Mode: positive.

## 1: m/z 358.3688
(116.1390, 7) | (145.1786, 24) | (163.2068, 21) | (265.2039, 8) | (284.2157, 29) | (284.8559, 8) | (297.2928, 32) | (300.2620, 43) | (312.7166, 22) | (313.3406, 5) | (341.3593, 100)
Ion formula probably C22H48NO2+. Some main peaks are unassigned, so the spectrum may be mixed. Retention 1671 s.

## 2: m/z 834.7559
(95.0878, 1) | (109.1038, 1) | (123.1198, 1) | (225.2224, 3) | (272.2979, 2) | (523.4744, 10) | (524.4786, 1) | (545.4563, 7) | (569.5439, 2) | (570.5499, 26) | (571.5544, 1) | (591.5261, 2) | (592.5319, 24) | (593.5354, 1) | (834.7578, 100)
Ion formula probably C52H100NO6+. A better scan would help confirm this. (p = 0.65). Retention 1671 s.
Assigned peaks: 225.2224 C15H29O+ | 523.4744 C33H63O4+ | 570.5499 C35H72NO4+ | 592.5319 C37H70NO4+ | 834.7578 C52H100NO6+ precursor

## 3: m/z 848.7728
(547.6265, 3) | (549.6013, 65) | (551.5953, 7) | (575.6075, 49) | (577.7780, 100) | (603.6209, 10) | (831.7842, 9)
Ion formula probably C53H102NO6+. Retention 1672 s.

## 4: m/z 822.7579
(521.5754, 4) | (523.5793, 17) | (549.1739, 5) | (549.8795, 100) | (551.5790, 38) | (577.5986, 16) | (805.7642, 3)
Ion formula probably C51H100NO6+. Some main peaks are unassigned, so the spectrum may be mixed. Retention 1674 s.

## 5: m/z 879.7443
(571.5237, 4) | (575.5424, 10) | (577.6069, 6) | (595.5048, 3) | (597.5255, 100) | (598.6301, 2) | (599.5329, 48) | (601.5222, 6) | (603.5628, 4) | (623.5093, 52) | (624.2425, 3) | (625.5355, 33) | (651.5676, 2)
Ion formula C55H100NaO6+; adduct and structure open. A better scan would help confirm this. Retention 1674 s.

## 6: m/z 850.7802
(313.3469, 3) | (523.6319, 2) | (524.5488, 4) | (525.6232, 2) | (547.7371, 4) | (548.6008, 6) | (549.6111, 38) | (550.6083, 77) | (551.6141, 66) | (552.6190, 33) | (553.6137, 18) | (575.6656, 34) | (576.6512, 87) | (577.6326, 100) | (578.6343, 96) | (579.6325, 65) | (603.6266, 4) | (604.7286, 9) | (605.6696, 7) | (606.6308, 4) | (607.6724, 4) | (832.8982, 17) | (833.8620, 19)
Ion formula probably C53H102NO6+. What was isolated is the M+2 isotope of that ion. Retention 1675 s.

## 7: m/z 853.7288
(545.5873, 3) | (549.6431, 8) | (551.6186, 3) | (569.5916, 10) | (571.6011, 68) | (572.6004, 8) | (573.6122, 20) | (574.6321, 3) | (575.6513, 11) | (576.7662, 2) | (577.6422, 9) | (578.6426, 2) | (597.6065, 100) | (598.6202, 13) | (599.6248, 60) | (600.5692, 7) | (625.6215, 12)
Ion formula C53H98NaO6+; adduct and structure open. A better scan would help confirm this. Retention 1676 s.

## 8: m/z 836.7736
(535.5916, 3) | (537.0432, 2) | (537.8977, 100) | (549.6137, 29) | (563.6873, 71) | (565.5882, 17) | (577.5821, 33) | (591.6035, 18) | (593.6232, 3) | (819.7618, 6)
Ion formula probably C52H102NO6+. Retention 1676 s.

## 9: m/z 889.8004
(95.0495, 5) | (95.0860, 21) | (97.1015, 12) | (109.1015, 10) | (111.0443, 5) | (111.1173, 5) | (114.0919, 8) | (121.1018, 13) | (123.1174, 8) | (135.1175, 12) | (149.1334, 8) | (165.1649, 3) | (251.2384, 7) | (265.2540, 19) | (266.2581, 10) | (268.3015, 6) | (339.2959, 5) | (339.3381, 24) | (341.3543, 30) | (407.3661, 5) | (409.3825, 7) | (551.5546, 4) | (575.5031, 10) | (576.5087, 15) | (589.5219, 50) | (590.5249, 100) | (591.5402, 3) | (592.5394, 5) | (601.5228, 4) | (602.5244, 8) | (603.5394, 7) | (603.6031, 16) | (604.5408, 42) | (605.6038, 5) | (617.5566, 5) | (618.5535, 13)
Ion formula probably C55H105N2O6+. Another ion of the same compound would help confirm this. (p = 0.78). Retention 1676 s.
Assigned peaks: 95.0495 C6H7O+ | 95.0860 C7H11+ | 97.1015 C7H13+ | 109.1015 C8H13+ | 111.0443 C6H7O2+ | 111.1173 C8H15+ | 114.0919 C6H12NO+ | 121.1018 C9H13+ | 123.1174 C9H15+ | 135.1175 C10H15+ | 149.1334 C11H17+ | 251.2384 C17H31O+ | 265.2540 C18H33O+ | 268.3015 C18H38N+ | 339.3381 C21H43N2O+ | 341.3543 C21H45N2O+ | 407.3661 C25H47N2O2+ | 551.5546 C35H71N2O2+ | 575.5031 C32H67N2O6+ | 589.5219 C38H69O4+ | 601.5228 C39H69O4+ | 603.5394 C39H71O4+

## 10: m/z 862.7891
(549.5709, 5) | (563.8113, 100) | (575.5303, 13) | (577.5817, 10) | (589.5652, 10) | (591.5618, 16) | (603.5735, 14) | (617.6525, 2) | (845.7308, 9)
Ion formula probably C54H104NO6+. A better scan would help confirm this. Some main peaks are unassigned, so the spectrum may be mixed. Retention 1677 s.

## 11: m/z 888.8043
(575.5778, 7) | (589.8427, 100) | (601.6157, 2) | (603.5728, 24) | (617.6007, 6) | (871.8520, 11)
Ion formula probably C56H106NO6+. Some main peaks are unassigned, so the spectrum may be mixed. Retention 1678 s.

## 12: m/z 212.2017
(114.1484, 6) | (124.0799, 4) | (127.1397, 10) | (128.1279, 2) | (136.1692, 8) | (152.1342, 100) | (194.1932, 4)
Ion formula probably C13H26NO+. Some main peaks are unassigned, so the spectrum may be mixed. Retention 1679 s.

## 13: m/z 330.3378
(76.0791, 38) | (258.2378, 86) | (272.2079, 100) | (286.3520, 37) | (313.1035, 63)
Ion formula C20H44NO2+; adduct and structure open. Some main peaks are unassigned, so the spectrum may be mixed. Retention 1680 s.

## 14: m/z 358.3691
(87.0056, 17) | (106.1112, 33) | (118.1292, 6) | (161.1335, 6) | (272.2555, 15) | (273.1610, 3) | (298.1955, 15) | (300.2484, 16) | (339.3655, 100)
Ion formula probably C22H48NO2+. Retention 1680 s.

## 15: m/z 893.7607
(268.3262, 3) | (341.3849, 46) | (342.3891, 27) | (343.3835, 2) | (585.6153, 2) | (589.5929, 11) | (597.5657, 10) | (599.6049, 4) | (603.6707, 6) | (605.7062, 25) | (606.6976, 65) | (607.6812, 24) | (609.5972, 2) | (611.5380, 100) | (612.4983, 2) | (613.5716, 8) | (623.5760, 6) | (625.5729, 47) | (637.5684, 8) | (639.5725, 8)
Ion formula probably C56H102NaO6+. A better scan would help confirm this. Retention 1685 s.

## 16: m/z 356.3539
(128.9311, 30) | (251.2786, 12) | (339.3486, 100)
Ion formula probably C22H46NO2+. Retention 1686 s.

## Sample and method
Organism: Homo sapiens
Acquired on: LTQ Orbitrap Velos
Preparation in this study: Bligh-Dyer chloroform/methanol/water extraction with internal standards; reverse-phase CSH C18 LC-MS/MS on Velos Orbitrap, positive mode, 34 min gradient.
Material: cells
Strain: HEK293T
Treatment: viral protein NSP6 plasmid
Time: 48 h
Title: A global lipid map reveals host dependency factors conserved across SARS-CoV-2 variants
